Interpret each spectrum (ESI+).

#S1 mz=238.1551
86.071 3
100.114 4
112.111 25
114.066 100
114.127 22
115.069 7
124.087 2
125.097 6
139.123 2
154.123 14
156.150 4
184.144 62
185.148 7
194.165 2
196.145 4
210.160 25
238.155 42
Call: Mass differences fit CO to 210.160. By mass alone: 114.127 C7H16N+, 114.066 C4H8N3O+. Tentative formulas, best first: C12H20N3O2+, score 0.20. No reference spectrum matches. Retention time: 4.2 min.

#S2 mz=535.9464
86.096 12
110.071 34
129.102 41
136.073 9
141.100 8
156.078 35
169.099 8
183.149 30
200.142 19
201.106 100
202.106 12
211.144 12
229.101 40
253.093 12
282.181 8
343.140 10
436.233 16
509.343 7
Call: By mass alone: 129.102 C6H13N2O+, 110.071 C5H8N3+. Often a marker: 110.071 (histidine immonium); isomers are possible. Formula: undetermined. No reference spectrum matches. Retention time: 4.4 min.

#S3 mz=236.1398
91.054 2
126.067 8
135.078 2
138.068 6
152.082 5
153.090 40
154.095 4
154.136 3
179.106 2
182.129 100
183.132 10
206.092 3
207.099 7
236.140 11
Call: Tentative formulas, best first: C12H18N3O2+, score 0.71. Under C12H18N3O2+: main product ions: 182.129 C9H16N3O+, 152.082 C7H10N3O+, 126.067 C5H8N3O+. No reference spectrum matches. Retention time: 4.4 min.

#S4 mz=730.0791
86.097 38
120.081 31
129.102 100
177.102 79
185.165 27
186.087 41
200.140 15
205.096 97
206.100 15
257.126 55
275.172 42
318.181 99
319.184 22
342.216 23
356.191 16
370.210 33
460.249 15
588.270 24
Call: By mass alone: 129.102 C6H13N2O+, 120.081 C8H10N+. Often a marker: 120.081 (phenylalanine immonium); isomers are possible. Formula: undetermined. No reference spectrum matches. Retention time: 4.6 min.

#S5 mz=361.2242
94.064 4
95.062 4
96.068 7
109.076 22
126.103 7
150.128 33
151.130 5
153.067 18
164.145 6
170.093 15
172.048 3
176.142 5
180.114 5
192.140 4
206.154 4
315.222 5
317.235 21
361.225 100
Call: Mass differences fit CO2 to 317.235. Tentative formulas, best first: C19H29N4O3+, score 0.69. Top candidate: [M+H]+ of C19H28N4O3. Under C19H29N4O3+: peaks explained: 317.235 C18H29N4O+, 206.154 C13H20NO+, 180.114 C9H14N3O+, 170.093 C7H12N3O2+, 153.067 C7H9N2O2+, 150.128 C10H16N+, 126.103 C6H12N3+, 109.076 C6H9N2+. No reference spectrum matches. Retention time: 4.6 min.

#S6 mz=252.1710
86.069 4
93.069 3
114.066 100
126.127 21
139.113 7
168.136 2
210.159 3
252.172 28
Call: By mass alone: 126.127 C8H16N+, 114.066 C4H8N3O+. Tentative formulas, best first: C13H22N3O2+, score 0.41. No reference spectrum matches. Retention time: 4.7 min.

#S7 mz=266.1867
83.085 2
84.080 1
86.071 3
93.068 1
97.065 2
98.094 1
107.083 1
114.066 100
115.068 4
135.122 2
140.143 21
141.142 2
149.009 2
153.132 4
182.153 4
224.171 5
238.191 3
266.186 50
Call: By mass alone: 140.143 C9H18N+, 114.066 C4H8N3O+. Tentative formulas, best first: C14H24N3O2+, score 0.32. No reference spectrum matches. Retention time: 5.2 min.

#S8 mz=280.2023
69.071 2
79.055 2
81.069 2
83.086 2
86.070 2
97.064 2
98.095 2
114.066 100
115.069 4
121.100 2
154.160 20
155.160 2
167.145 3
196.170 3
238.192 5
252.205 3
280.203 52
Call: By mass alone: 114.066 C4H8N3O+. Tentative formulas, best first: C15H26N3O2+, score 0.26. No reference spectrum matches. Retention time: 5.6 min.

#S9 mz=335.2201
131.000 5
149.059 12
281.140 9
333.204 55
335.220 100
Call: Likely formula C18H32O4 ([M+Na]+, ion C18H32NaO4+). Retention time: 6.0 min.

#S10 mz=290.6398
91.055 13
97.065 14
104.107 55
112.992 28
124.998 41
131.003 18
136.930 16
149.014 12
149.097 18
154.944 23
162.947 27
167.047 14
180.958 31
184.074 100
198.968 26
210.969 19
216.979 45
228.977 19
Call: Formula: undetermined. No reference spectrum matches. Retention time: 6.5 min.

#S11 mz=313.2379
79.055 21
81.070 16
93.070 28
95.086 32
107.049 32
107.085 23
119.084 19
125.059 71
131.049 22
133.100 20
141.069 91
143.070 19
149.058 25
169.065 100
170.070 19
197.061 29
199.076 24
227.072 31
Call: Composition C18H33O4+; not identified further. Retention time: 6.6 min.
Peak formulas, by exact mass: m/z 143.070 C7H11O3+; m/z 141.069 C11H9+; m/z 133.100 C10H13+; m/z 131.049 C9H7O+; m/z 125.059 C7H9O2+; m/z 107.085 C8H11+; m/z 107.049 C7H7O+; m/z 95.086 C7H11+; m/z 93.070 C7H9+; m/z 81.070 C6H9+; m/z 79.055 C6H7+

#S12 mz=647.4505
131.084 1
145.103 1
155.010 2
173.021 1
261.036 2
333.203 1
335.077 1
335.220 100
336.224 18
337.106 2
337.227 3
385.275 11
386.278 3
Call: Tentative composition C36H64NaO8+. Retention time: 6.6 min.
Peak formulas, by exact mass: m/z 335.220 C18H32NaO4+

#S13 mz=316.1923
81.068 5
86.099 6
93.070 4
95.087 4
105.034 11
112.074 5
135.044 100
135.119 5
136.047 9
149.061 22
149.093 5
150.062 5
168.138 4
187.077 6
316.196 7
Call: Tentative formulas, best first: C19H26NO3+, score 0.37. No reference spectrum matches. Retention time: 6.7 min.

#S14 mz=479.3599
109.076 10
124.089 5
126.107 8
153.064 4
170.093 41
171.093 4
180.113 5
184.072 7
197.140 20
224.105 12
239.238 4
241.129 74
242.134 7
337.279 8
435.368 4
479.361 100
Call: Likely CCCCCCCCCCCCCCCC(=O)NCCC(=O)NC(Cc1cncn1C)C(=O)O or a close isomer (C26H46N4O4, [M+H]+). Likely class: Carboxylic acids and derivatives. Retention time: 6.7 min.
Peak formulas, by exact mass: m/z 479.361 precursor; m/z 241.129 C10H17N4O3+; m/z 239.238 C16H31O+; m/z 197.140 C9H17N4O+; m/z 184.072 C7H10N3O3+; m/z 180.113 C9H14N3O+; m/z 171.093 C11H11N2+; m/z 170.093 C7H12N3O2+; m/z 109.076 C6H9N2+
Ranked candidates for C26H46N4O4 [M+H]+: CCCCCCCCCCCCCCCC(=O)NCCC(=O)NC(Cc1cncn1C)C(=O)O: 77%; something else: 23%

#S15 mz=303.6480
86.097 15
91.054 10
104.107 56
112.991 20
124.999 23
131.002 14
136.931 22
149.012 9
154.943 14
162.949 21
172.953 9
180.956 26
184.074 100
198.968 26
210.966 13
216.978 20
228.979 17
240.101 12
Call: By mass alone: 91.054 C7H7+, 86.097 C5H12N+. Formula: undetermined. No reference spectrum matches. Retention time: 6.8 min.

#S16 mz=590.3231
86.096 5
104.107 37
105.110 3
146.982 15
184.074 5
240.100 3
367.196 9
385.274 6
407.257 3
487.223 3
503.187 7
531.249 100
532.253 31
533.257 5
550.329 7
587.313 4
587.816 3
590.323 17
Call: Tentatively the lipid LPC 22:6 (C30H50NO7P, [M+Na]+). Retention time: 6.8 min.
Peak formulas, by exact mass: m/z 531.249 C27H41NaO7P+ (C3H9N lost); m/z 385.274 C25H37O3+; m/z 146.982 C2H5NaO4P+; m/z 104.107 C5H14NO+; m/z 86.096 C5H12N+

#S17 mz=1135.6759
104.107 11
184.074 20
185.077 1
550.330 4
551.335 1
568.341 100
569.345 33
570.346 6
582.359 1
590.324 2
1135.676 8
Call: Composition C60H101N2O14P2+; not identified further. Some main peaks are unassigned, so the spectrum may be mixed. Retention time: 6.8 min.

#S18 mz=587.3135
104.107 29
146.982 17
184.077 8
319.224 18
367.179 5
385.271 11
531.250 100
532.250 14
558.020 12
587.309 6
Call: Mass differences fit C4H8 to 531.250. By mass alone: 104.107 C5H14NO+. Often a marker: 104.107 (choline); isomers are possible. Formula: undetermined. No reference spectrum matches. Retention time: 6.9 min.

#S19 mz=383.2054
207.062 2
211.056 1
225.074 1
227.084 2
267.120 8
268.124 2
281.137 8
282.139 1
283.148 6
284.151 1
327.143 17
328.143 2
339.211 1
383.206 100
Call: Composition C18H32NaO7+; not identified further. A better scan would help confirm this. Retention time: 7.5 min.

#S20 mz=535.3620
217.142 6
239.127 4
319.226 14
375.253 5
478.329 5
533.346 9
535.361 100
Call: Tentative composition C29H52NaO7+. Retention time: 8.0 min.

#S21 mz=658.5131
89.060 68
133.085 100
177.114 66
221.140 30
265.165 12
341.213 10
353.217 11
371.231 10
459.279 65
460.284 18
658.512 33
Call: Tentative composition C33H72NO11+. A better scan would help confirm this. Retention time: 8.1 min.

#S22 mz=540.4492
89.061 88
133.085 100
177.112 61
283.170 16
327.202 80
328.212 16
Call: Composition C28H62NO8+; not identified further. Likely class: Organooxygen compounds. Retention time: 8.5 min.
Peak formulas, by exact mass: m/z 327.202 C14H31O8+

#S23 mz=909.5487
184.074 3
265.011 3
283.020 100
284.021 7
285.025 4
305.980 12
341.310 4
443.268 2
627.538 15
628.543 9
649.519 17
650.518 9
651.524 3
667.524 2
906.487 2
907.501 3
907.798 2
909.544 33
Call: Tentatively the lipid PI 38:4 (C47H83O13P, [M+Na]+). Retention time: 9.9 min.
Peak formulas, by exact mass: m/z 909.544 precursor; m/z 283.020 C6H13NaO9P+

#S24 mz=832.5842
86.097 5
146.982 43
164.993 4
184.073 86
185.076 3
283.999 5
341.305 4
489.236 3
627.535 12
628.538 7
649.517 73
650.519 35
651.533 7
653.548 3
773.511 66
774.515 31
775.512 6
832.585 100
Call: Tentative composition C46H84NNaO8P+. Retention time: 10.2 min.
Peak formulas, by exact mass: m/z 832.585 precursor; m/z 773.511 C43H75NaO8P+ (C3H9N lost); m/z 341.305 C21H41O3+; m/z 164.993 C2H7NaO5P+; m/z 146.982 C2H5NaO4P+; m/z 86.097 C5H12N+

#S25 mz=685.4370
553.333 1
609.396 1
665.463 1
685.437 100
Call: Tentative composition C42H63NaO4P+. Another ion of the same compound would help confirm this. Retention time: 11.8 min.

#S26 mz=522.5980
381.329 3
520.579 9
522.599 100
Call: Composition C36H76N+; not identified further. A better scan would help confirm this. Retention time: 12.5 min.

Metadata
Source given for the study: food metagenome
Acquired on: maXis
Run details: method: C18 RP-UHPLC, positive polarity, Bruker maXis Impact; treatment: cooked; extract: ethanol
Data set: GFOP - Food - Plate5 meat
Keywords: Global FoodOmics, food, metabolome, meat, raw, microbiome
Accession: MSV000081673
